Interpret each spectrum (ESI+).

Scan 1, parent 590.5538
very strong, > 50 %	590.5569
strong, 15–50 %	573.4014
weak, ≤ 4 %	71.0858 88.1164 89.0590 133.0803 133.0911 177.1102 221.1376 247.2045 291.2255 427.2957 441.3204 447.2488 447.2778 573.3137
Small ions: 89.0590 C4H9O2+, 71.0858 C5H11+. Eluted at 662 s.

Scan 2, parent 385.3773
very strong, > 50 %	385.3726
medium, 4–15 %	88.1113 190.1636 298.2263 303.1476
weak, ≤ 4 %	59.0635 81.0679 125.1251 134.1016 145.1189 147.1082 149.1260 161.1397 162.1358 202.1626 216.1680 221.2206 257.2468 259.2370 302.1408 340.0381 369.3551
Small ions: 161.1397 C6H17N4O+, 88.1113 C5H14N+. Eluted at 667 s.

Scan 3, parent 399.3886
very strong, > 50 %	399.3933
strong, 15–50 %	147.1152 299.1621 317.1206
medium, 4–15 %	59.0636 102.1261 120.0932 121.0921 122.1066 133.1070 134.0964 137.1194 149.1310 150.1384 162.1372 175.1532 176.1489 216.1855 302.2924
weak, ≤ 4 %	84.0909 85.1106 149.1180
Small ions: 134.0964 C9H12N+. Eluted at 675 s.

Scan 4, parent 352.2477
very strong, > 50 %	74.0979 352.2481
Best ion formula, uncertain: C20H34NO4+. This spectrum alone may not be enough to confirm it. Eluted at 726 s.

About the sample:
Sample origin: Homo sapiens
Run details: time: 12 months; material: serum; treatment: subcutaneous leptin; method: positive mode QTOF; clinical group: fatty liver disease (NAFLD)
Title: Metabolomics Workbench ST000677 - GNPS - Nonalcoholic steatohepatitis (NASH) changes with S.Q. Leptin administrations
